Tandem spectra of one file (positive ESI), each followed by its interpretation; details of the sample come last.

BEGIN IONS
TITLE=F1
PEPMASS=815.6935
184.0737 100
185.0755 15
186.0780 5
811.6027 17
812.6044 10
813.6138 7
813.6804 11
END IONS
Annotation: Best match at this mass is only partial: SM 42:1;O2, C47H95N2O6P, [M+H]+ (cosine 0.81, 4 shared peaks). RT = 674 s

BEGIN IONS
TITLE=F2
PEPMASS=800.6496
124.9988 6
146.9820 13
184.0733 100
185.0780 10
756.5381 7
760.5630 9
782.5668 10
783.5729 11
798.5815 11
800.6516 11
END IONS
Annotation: A weak lead: PC O-38:2, C46H90NO7P, [M+H]+. A better scan would help confirm this. Confidence 0.69. RT = 698 s

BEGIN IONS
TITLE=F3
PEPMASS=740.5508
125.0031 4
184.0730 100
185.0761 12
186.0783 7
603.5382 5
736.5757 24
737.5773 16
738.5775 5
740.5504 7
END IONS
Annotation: Best ion formula, uncertain: C40H80NNaO7P+. Another ion of the same compound would help confirm this. Confidence 0.77. RT = 646 s.
Annotated peaks: 740.5504 precursor | 603.5382 C39H71O4+ (loss of CH9NNaO3P)

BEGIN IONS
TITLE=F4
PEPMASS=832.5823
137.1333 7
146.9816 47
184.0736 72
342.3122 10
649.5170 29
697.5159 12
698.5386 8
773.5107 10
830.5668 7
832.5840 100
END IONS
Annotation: C48H83NO8P+; most likely C48H82NO8P as [M+H]+. No structure assigned. A better scan would help confirm this. Confidence 0.77. RT = 668 s.
Annotated peaks: 832.5840 precursor | 773.5107 C45H74O8P+ (loss of C3H9N) | 137.1333 C10H17+

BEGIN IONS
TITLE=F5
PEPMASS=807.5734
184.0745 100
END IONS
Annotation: Probably PC 38:6, C46H80NO8P, as [M+H]+. What was isolated is the M+1 isotope of that ion. Confidence 0.77. RT = 658 s

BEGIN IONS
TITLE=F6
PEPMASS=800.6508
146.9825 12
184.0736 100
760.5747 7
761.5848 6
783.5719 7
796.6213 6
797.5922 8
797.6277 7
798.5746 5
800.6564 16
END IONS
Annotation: Probably PC O-38:2, C46H90NO7P, as [M+H]+. Confidence 0.73. RT = 692 s

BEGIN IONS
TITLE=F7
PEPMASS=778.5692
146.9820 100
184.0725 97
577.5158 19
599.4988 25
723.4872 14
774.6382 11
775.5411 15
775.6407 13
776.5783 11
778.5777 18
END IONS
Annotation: Best ion formula, uncertain: C45H81NO7P+. A better scan would help confirm this. Much of the strong signal is not assigned to this ion. RT = 681 s

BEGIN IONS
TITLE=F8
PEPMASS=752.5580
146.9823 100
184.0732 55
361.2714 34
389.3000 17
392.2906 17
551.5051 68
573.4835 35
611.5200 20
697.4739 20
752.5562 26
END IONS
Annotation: Best ion formula, uncertain: C43H79NO7P+. Confidence 0.52. RT = 653 s.
Annotated peaks: 752.5562 precursor | 551.5051 C35H67O4+ | 392.2906 C20H43NO4P+ | 361.2714 C23H37O3+

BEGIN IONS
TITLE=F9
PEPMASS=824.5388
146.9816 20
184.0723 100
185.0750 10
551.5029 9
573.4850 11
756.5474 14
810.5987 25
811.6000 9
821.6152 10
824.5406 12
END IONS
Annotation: Best ion formula, uncertain: C45H79NO10P+. Confidence 0.52. RT = 645 s.
Annotated peaks: 824.5406 precursor | 573.4850 C37H65O4+ | 551.5029 C35H67O4+

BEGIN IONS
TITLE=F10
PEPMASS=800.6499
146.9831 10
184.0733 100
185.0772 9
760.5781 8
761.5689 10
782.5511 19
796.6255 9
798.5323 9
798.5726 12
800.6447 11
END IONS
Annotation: Probably PC O-38:2, C46H90NO7P, as [M+H]+. Confidence 0.70. RT = 696 s

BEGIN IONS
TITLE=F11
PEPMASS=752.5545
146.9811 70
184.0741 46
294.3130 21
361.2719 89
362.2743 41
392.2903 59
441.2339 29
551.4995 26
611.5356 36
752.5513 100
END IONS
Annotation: Best ion formula, uncertain: C43H79NO7P+. Class: Glycerophospholipids. Confidence 0.80. RT = 684 s.
Annotated peaks: 752.5513 precursor | 611.5356 C41H71O3+ (loss of C2H8NO4P) | 392.2903 C20H43NO4P+ | 361.2719 C23H37O3+ | 294.3130 C20H40N+

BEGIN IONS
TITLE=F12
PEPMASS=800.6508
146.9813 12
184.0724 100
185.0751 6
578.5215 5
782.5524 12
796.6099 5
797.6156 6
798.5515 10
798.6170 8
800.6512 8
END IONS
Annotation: Probably PC O-38:2, C46H90NO7P, as [M+H]+. Confidence 0.71. RT = 697 s

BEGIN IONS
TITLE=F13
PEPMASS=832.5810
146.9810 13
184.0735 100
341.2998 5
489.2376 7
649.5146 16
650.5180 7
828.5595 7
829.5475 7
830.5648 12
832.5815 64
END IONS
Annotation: C48H83NO8P+; most likely C48H82NO8P as [M+H]+. No structure assigned. Class: Glycerophospholipids. Confidence 0.90. RT = 700 s.
Annotated peaks: 832.5815 precursor | 489.2376 C27H38O6P+

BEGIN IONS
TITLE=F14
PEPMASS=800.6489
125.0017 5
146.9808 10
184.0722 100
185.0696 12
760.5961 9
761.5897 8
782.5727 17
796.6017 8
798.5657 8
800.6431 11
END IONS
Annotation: Probably PC O-38:2, C46H90NO7P, as [M+H]+. Confidence 0.70. RT = 686 s

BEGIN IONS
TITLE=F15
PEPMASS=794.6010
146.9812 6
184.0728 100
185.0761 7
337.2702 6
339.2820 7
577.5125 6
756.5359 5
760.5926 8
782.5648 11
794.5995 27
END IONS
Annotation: C46H85NO7P+; most likely C46H84NO7P as [M+H]+. No structure assigned. Class: Glycerophospholipids. A better scan would help confirm this. Confidence 0.91. RT = 700 s

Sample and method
Organism or sample type: Homo sapiens
Acquired on: maXis
Material: lung tissue
Clinical group: cystic fibrosis
Extract: ethyl acetate:methanol:water 2:2:1
Data set: Cystic Fibrosis Human lung tissue
MassIVE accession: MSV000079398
